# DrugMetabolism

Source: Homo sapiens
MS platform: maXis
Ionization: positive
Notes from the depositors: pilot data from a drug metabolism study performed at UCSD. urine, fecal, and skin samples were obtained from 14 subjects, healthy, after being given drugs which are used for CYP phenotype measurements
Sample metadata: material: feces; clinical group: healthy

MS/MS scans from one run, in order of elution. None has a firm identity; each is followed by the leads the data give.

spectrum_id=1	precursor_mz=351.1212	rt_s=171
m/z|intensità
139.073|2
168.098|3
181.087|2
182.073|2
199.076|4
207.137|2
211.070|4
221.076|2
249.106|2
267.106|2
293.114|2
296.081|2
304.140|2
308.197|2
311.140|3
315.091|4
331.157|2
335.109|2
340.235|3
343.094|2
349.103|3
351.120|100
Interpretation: The ion is C19H20NaO5+. This ion alone may not settle the call.

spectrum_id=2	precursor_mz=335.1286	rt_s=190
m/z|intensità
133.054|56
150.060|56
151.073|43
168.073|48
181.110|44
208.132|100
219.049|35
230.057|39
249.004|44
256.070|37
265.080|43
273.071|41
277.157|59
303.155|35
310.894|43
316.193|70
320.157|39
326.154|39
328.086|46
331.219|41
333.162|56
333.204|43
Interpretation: The ion is C19H20NaO4+. This ion alone may not settle the call. Much of the strong signal is not assigned to this ion.

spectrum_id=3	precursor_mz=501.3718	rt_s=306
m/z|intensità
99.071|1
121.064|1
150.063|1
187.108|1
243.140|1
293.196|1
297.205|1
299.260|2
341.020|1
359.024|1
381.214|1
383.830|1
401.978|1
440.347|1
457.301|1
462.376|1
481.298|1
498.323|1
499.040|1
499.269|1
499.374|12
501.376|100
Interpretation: Tentative composition C26H54NaO7+. This ion alone may not settle the call.

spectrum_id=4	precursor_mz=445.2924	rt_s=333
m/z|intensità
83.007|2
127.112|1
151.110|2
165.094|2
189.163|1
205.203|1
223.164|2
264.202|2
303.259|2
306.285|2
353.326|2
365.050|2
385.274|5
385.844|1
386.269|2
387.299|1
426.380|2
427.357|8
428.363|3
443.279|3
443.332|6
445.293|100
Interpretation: Tentative composition C27H41O5+. This spectrum alone may not be enough to confirm it.
